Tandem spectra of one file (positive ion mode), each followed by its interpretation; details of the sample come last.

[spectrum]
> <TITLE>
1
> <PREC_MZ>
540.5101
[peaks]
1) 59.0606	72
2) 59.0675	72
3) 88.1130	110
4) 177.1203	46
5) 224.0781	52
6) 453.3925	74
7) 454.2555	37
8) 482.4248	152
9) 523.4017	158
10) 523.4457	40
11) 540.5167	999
By mass alone: 88.1130 C5H14N+, 59.0606 C2H7N2+. No confident formula. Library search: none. Retention time: 335 s.

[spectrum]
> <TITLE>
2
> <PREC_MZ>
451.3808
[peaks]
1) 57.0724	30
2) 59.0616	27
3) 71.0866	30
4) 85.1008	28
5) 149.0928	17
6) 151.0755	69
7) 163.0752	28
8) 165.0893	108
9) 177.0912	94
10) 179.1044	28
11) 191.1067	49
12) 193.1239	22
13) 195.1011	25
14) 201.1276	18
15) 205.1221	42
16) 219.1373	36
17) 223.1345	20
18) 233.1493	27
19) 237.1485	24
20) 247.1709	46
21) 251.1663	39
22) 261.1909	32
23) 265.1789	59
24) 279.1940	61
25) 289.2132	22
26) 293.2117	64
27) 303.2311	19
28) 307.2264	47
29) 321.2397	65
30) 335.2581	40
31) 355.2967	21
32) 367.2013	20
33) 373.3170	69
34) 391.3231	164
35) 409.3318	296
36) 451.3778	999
Mass differences fit C3H6 to 409.3318. By mass alone: 85.1008 C6H13+. No confident formula. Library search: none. Retention time: 336 s.

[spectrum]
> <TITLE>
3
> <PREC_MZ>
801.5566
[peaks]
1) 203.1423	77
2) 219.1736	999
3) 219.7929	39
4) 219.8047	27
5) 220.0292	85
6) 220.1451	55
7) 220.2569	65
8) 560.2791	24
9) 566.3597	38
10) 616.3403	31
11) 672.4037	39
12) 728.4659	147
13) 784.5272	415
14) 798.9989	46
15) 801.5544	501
Tentatively Irganox 3114, CC(C)(C)c1cc(Cn2c(=O)n(Cc3cc(C(C)(C)C)c(O)c(C(C)(C)C)c3)c(=O)n(Cc3cc(C(C)(C)C)c(O)c(C(C)(C)C)c3)c2=O)cc(C(C)(C)C)c1O (C48H69N3O6, [M+NH4]+). Class: Benzene and substituted derivatives. Retention time: 340 s.
Annotated peaks: 801.5544: precursor | 784.5272: C48H70N3O6+ (loss of NH3) | 728.4659: C44H62N3O6+ (loss of C4H11N) | 220.1451: C12H18N3O+ | 219.1736: C15H23O+ | 203.1423: C14H19O+
Chance of each structure for C48H69N3O6 [M+NH4]+: Irganox 3114, CC(C)(C)c1cc(Cn2c(=O)n(Cc3cc(C(C)(C)C)c(O)c(C(C)(C)C)c3)c(=O)n(Cc3cc(C(C)(C)C)c(O)c(C(C)(C)C)c3)c2=O)cc(C(C)(C)C)c1O 66% | none of these 34%

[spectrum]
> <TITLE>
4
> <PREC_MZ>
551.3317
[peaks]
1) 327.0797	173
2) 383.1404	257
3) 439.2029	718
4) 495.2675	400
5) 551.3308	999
Tentatively bis(2,4-ditert-butylphenyl) phenyl phosphate, CC(C)(C)c1ccc(OP(=O)(Oc2ccccc2)Oc2ccc(C(C)(C)C)cc2C(C)(C)C)c(C(C)(C)C)c1 (C34H47O4P, [M+H]+). Class: Organic phosphoric acids and derivatives. Retention time: 341 s.
Annotated peaks: 551.3308: precursor | 495.2675: C30H40O4P+ (loss of C4H8) | 439.2029: C26H32O4P+ | 383.1404: C22H24O4P+ | 327.0797: C18H16O4P+
Chance of each structure for C34H47O4P [M+H]+: bis(2,4-ditert-butylphenyl) phenyl phosphate, CC(C)(C)c1ccc(OP(=O)(Oc2ccccc2)Oc2ccc(C(C)(C)C)cc2C(C)(C)C)c(C(C)(C)C)c1 55% | none of these 45%

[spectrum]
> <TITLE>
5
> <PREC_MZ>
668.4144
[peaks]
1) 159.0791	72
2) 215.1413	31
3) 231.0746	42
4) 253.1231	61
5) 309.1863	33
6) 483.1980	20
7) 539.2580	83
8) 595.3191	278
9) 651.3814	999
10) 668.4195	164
Mass differences fit NH3 to 651.3814. Formula candidates: C32H63NO11P+, score 0.19. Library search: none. Retention time: 327 s.

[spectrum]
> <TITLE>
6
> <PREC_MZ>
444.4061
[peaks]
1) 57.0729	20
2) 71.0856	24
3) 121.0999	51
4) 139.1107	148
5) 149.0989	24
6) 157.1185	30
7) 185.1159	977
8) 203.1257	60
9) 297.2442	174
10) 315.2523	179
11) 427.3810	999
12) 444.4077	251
Ion formula C26H54NO4+; adduct and structure open. This ion alone may not settle the call. Retention time: 339 s.
Annotated peaks: 444.4077: precursor | 315.2523: C18H35O4+ | 185.1159: C10H17O3+ | 139.1107: C9H15O+ | 121.0999: C9H13+

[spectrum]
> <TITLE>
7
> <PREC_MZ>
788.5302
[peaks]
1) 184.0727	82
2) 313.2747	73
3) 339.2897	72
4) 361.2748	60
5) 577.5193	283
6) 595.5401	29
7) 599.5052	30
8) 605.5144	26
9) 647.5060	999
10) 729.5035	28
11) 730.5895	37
Ion formula probably C45H75NO8P+. Class: Glycerophospholipids. This scan alone may not settle the call. Retention time: 360 s.
Annotated peaks: 647.5060: C43H67O4+ | 577.5193: C37H69O4+ | 361.2748: C23H37O3+ | 339.2897: C21H39O3+ | 313.2747: C19H37O3+ | 184.0727: C5H15NO4P+

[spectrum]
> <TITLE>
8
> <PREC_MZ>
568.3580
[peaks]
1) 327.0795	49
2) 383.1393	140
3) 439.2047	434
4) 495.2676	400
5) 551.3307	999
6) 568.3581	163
Likely formula C34H47O4P ([M+NH4]+, ion C34H51NO4P+). Retention time: 341 s.
Annotated peaks: 568.3581: precursor | 551.3307: C34H48O4P+ (loss of NH3) | 495.2676: C30H40O4P+ (loss of C4H11N) | 439.2047: C26H32O4P+ | 383.1393: C22H24O4P+ | 327.0795: C18H16O4P+
Chance of each structure for C34H47O4P [M+NH4]+: bis(2,4-ditert-butylphenyl) phenyl phosphate, CC(C)(C)c1ccc(OP(=O)(Oc2ccccc2)Oc2ccc(C(C)(C)C)cc2C(C)(C)C)c(C(C)(C)C)c1 22% | CC(C)(C)c1ccc(OP(=O)(Oc2ccc(C(C)(C)C)cc2)Oc2ccc(C(C)(C)C)cc2C(C)(C)C)cc1 (in silico) 12% | none of these 66%

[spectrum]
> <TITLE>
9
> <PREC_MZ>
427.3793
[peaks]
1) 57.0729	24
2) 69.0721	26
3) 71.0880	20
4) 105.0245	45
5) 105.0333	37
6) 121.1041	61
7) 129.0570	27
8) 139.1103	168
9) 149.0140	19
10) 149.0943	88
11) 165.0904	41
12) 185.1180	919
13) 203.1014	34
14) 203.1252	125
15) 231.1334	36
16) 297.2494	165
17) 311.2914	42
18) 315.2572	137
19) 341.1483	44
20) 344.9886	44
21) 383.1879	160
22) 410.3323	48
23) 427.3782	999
Likely formula C26H50O4 ([M+H]+, ion C26H51O4+). This scan alone may not settle the call. Retention time: 334 s.
Annotated peaks: 427.3782: precursor | 185.1180: C10H17O3+ | 165.0904: C10H13O2+ | 105.0333: C7H5O+

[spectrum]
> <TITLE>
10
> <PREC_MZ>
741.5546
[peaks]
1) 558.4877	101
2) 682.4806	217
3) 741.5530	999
Likely formula C39H79N2O7P ([M+Na]+, ion C39H79N2NaO7P+). Class: Sphingolipids. Retention time: 339 s.
Annotated peaks: 741.5530: precursor | 682.4806: C36H70NNaO7P+ (loss of C3H9N)

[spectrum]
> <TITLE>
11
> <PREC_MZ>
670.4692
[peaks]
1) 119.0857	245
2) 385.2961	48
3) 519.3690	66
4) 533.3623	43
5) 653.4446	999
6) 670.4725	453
Likely formula C40H60O7 ([M+NH4]+, ion C40H64NO7+). Retention time: 327 s.
Annotated peaks: 670.4725: precursor | 653.4446: C40H61O7+ (loss of NH3) | 519.3690: C31H51O6+ | 385.2961: C22H41O5+ | 119.0857: C9H11+
Chance of each structure for C40H60O7 [M+NH4]+: CCCCCCCCCCCCCCCCCC(=O)OCC(O)C1OC(c2ccc(C)cc2)OC2COC(c3ccc(C)cc3)OC21 30% | CCCCCCCCCCCCCCCCCC(=O)OCC(O)C1OC(c2ccc(C)c(C)c2)OC2COC(c3ccccc3)OC21 (in silico) 3% | CCCCCCCCCCCCCCCC(=O)OCC(O)C1OC(c2ccc(CC)cc2)OC2COC(c3ccc(CC)cc3)OC21 (in silico) 3% | none of these 64%

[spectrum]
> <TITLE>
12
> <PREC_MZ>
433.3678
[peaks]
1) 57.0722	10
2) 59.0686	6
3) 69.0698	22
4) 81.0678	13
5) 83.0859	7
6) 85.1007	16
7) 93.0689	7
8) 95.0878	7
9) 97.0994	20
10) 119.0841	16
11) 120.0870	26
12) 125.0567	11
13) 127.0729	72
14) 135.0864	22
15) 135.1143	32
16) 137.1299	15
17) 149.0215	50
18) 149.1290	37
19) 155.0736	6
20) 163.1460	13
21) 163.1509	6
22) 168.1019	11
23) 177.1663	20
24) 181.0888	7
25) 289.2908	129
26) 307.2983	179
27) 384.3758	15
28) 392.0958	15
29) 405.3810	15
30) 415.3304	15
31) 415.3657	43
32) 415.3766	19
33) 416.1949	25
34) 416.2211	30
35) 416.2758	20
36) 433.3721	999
By mass alone: 85.1007 C6H13+, 69.0698 C5H9+. No confident formula. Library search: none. Retention time: 331 s.

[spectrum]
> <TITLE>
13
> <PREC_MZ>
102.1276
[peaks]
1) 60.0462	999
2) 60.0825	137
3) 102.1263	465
Ion formula probably C6H16N+. Retention time: 333 s.

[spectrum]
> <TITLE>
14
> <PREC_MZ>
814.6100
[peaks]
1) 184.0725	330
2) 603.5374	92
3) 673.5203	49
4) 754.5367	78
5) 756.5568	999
Ion formula probably C47H86NNaO6P+. This ion alone may not settle the call. Retention time: 363 s.

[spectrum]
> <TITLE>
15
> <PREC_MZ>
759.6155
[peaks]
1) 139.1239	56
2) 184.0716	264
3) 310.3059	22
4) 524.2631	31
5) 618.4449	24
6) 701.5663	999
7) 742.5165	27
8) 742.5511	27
Ion formula probably C44H85N2NaO4P+. This scan alone may not settle the call. Retention time: 322 s.
Annotated peaks: 701.5663: C41H79N2NaO3P+ (loss of C3H6O) | 139.1239: C8H15N2+

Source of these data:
Source: Mus musculus
Study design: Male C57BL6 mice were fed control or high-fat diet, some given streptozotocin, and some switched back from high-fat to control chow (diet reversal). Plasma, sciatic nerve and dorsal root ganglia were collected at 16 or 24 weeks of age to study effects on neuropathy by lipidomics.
Time: 24 weeks of age
Strain: C57BL/6
Material: plasma
Treatment: high-fat diet, diet reversed to control
Dataset: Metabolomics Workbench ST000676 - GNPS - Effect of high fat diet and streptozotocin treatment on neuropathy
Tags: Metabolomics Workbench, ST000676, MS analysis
